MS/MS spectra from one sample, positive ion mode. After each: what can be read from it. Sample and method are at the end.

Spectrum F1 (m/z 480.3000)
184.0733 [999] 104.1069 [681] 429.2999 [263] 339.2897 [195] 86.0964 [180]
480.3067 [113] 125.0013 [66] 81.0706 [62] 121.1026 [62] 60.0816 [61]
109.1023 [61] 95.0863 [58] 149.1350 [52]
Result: Low-mass fragments fit 104.1069 C5H14NO+, 95.0863 C7H11+, 86.0964 C5H12N+, 81.0706 C6H9+, 60.0816 C3H10N+. Possible markers: 104.1069 (choline). RT = 292 s

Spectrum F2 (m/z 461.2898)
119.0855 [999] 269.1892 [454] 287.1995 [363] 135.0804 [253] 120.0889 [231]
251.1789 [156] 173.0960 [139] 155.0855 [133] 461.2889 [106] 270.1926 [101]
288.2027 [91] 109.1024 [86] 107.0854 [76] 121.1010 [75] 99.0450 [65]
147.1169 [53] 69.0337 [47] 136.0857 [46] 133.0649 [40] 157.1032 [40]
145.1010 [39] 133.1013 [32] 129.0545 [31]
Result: C27H41O6+; most likely C27H40O6 as [M+H]+. No structure assigned. RT = 286 s.
Annotated peaks: 461.2889: C27H41O6+ (precursor); 287.1995: C19H27O2+; 269.1892: C19H25O+; 251.1789: C19H23+; 173.0960: C12H13O+; 155.0855: C12H11+; 147.1169: C11H15+; 135.0804: C9H11O+; 133.0649: C9H9O+; 121.1010: C9H13+; 119.0855: C9H11+; 107.0854: C8H11+; 99.0450: C5H7O2+; 69.0337: C4H5O+

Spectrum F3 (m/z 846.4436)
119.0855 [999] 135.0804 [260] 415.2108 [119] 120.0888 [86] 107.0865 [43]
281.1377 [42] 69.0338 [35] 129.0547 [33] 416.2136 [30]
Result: Ion formula probably C48H64NO12+. Another ion of the same compound would help confirm this. RT = 288 s.
Annotated peaks: 415.2108: C24H31O6+; 281.1377: C15H21O5+; 135.0804: C9H11O+; 119.0855: C9H11+

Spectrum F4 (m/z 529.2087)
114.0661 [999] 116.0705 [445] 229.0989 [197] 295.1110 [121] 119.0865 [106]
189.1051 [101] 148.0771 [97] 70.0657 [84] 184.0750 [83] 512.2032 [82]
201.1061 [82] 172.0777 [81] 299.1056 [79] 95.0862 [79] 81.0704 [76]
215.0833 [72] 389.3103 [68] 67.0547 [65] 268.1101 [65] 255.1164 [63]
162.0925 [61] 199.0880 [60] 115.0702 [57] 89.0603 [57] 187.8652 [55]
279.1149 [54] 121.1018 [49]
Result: Low-mass fragments fit 116.0705 C5H10NO2+, 95.0862 C7H11+, 89.0603 C4H9O2+, 81.0704 C6H9+, 70.0657 C4H8N+, 67.0547 C5H7+. RT = 289 s

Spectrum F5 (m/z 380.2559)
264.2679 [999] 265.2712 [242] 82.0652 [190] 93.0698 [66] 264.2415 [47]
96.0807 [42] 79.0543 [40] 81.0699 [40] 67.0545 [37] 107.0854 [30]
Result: Probably SPBP 18:1;O2, C18H38NO5P, as [M+H]+. RT = 287 s

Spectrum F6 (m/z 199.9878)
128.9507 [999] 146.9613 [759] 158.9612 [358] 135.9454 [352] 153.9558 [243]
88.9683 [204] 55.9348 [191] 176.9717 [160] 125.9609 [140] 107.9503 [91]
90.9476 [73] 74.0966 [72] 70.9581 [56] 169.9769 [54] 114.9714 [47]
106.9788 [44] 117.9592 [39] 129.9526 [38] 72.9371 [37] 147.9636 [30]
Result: Reads as inorganic or metal-containing ion. RT = 296 s

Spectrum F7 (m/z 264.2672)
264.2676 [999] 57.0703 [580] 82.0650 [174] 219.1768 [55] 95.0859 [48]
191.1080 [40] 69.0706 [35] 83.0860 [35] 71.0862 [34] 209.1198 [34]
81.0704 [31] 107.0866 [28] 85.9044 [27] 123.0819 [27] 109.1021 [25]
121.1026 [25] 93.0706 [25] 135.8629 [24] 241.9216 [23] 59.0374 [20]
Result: The ion is C18H34N+. This scan alone may not settle the call. RT = 290 s.
Annotated peaks: 264.2676: C18H34N+ (precursor); 109.1021: C8H13+; 95.0859: C7H11+; 93.0706: C7H9+; 83.0860: C6H11+; 82.0650: C5H8N+; 81.0704: C6H9+; 71.0862: C5H11+; 69.0706: C5H9+; 57.0703: C4H9+

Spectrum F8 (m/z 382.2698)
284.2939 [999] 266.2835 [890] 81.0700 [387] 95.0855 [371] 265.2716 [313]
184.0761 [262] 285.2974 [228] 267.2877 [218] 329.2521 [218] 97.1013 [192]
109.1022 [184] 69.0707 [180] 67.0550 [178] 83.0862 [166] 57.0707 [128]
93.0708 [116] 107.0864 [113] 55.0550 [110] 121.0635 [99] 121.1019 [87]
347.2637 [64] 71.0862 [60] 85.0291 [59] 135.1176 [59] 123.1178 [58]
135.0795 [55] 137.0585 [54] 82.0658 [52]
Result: Probably SPBP 18:0;O2, C18H40NO5P, as [M+H]+. RT = 294 s.
Annotated peaks: 284.2939: C18H38NO+ (H3PO4 lost); 135.1176: C10H15+; 135.0795: C9H11O+; 123.1178: C9H15+; 121.1019: C9H13+; 107.0864: C8H11+; 97.1013: C7H13+; 95.0855: C7H11+; 93.0708: C7H9+; 85.0291: C4H5O2+; 83.0862: C6H11+; 82.0658: C5H8N+; 81.0700: C6H9+; 71.0862: C5H11+; 69.0707: C5H9+; 67.0550: C5H7+; 57.0707: C4H9+; 55.0550: C4H7+

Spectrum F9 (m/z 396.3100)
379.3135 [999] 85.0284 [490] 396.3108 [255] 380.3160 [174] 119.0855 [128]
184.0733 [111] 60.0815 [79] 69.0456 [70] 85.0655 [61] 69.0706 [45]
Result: Ion formula probably C23H42NO4+. RT = 289 s

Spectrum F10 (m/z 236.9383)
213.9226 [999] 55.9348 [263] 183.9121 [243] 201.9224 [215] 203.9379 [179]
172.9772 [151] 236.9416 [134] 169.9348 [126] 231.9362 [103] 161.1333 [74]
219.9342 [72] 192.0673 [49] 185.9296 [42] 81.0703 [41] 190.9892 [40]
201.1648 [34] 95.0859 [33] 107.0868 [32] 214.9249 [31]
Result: Reads as inorganic or metal-containing ion. RT = 291 s

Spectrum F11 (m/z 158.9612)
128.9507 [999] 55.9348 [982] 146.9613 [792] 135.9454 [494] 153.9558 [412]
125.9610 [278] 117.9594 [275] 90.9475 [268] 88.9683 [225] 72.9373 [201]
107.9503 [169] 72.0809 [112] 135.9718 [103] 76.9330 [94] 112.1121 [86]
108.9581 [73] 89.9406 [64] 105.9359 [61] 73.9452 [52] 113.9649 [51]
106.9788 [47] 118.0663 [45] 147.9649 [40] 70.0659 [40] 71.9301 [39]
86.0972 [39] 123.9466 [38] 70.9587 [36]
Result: Reads as inorganic or metal-containing ion. RT = 295 s

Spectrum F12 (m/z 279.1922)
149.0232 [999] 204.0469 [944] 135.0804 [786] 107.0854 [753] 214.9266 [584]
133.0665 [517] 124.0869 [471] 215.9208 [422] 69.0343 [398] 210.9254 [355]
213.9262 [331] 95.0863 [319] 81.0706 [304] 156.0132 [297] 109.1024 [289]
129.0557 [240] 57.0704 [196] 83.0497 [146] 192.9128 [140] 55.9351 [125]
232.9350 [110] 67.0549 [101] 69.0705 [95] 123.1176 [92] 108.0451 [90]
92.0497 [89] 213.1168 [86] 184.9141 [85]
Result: Low-mass fragments fit 123.1176 C9H15+, 95.0863 C7H11+, 83.0497 C5H7O+, 81.0706 C6H9+, 69.0705 C5H9+, 69.0343 C4H5O+, 67.0549 C5H7+, 57.0704 C4H9+. RT = 285 s

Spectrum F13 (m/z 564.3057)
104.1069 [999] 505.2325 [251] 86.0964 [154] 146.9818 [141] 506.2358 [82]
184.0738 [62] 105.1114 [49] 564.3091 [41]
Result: Tentatively the lipid LPC 20:5 (C28H48NO7P, [M+Na]+). RT = 294 s.
Annotated peaks: 564.3091: C28H48NNaO7P+ (precursor); 505.2325: C25H39NaO7P+ (C3H9N lost); 146.9818: C2H5NaO4P+; 104.1069: C5H14NO+; 86.0964: C5H12N+

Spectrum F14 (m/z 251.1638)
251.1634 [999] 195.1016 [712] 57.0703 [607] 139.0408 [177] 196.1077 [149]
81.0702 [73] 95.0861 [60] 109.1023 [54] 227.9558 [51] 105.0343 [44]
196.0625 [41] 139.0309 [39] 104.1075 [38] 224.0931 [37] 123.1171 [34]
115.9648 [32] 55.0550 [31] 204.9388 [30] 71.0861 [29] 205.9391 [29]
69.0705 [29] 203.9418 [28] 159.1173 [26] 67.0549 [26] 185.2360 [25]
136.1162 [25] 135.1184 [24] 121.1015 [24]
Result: Tentatively 3,5-Di-Tert-Butyl-4-Hydroxybenzoic Acid, CC(C)(C)c1cc(C(=O)O)cc(C(C)(C)C)c1O (C15H22O3, [M+H]+). Likely class: Benzene and substituted derivatives. RT = 290 s.
Ranked candidates for C15H22O3 [M+H]+: 68% 3,5-Di-Tert-Butyl-4-Hydroxybenzoic Acid, CC(C)(C)c1cc(C(=O)O)cc(C(C)(C)C)c1O; 32% not listed
Annotated peaks: 251.1634: C15H23O3+ (precursor); 195.1016: C11H15O3+ (C4H8 lost); 123.1171: C9H15+; 105.0343: C7H5O+; 95.0861: C7H11+; 81.0702: C6H9+; 71.0861: C5H11+; 69.0705: C5H9+; 57.0703: C4H9+; 55.0550: C4H7+

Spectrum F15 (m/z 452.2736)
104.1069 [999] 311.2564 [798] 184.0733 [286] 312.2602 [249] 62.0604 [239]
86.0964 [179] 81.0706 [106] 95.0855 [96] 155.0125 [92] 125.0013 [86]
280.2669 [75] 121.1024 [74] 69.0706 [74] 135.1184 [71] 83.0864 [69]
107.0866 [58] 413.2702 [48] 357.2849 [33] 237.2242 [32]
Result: Ion formula probably C21H43NO7P+. This scan alone may not settle the call. RT = 295 s.
Annotated peaks: 311.2564: C19H35O3+; 184.0733: C5H15NO4P+; 104.1069: C5H14NO+; 95.0855: C7H11+; 86.0964: C5H12N+; 83.0864: C6H11+; 81.0706: C6H9+; 69.0706: C5H9+; 62.0604: C2H8NO+

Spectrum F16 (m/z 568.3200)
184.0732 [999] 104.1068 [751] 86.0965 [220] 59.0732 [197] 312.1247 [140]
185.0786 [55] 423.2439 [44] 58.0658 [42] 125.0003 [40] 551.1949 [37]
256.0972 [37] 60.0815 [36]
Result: Tentatively the lipid PC 18:1;O2 (C26H50NO10P, [M+H]+). RT = 291 s.
Annotated peaks: 312.1247: C18H18NO4+; 184.0732: C5H15NO4P+; 104.1068: C5H14NO+; 86.0965: C5H12N+; 58.0658: C3H8N+

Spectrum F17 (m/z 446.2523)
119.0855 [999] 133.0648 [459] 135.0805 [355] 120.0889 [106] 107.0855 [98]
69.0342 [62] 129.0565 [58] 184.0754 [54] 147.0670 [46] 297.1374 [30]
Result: C25H36NO6+; most likely C25H32O6 as [M+NH4]+. No structure assigned. RT = 288 s.
Ranked candidates for C25H32O6 [M+NH4]+: 13% Cc1ccc(C2OC(C(O)CO)C3OC(c4ccc(C)c(C)c4)OC(C)C3O2)cc1C; 9% Cc1ccc(C2OC3COC(c4ccc(C(C)C)cc4)OC3C(C(O)CO)O2)cc1C; 5% Cc1ccc(C2OCC3OC(c4ccc(C(C)C)cc4)OC(C(O)CO)C3O2)cc1C; 73% not listed
Annotated peaks: 184.0754: C12H10NO+; 135.0805: C9H11O+; 133.0648: C9H9O+; 119.0855: C9H11+; 107.0855: C8H11+; 69.0342: C4H5O+

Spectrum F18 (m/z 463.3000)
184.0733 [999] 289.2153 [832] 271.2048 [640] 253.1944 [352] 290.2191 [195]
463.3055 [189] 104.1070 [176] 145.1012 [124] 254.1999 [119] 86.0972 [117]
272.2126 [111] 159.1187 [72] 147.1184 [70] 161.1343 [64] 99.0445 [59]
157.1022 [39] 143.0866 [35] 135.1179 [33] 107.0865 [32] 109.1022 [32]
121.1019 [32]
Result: Low-mass fragments fit 145.1012 C11H13+, 104.1070 C5H14NO+, 99.0445 C5H7O2+, 86.0972 C5H12N+. Possible markers: 104.1070 (choline). RT = 294 s

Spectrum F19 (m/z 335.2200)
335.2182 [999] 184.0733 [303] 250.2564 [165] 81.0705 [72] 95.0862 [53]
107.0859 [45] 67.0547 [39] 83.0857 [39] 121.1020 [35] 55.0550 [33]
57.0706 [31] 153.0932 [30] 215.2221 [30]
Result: Low-mass fragments fit 121.1020 C9H13+, 107.0859 C8H11+, 95.0862 C7H11+, 83.0857 C6H11+, 81.0705 C6H9+, 67.0547 C5H7+, 57.0706 C4H9+, 55.0550 C4H7+. RT = 293 s

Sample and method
Organism: Homo sapiens
Mass spectrometer: Q Exactive
Preparation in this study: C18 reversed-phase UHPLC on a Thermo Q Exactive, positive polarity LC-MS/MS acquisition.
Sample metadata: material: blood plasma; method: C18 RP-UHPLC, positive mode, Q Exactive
Dataset: ONR HumanStudy
MassIVE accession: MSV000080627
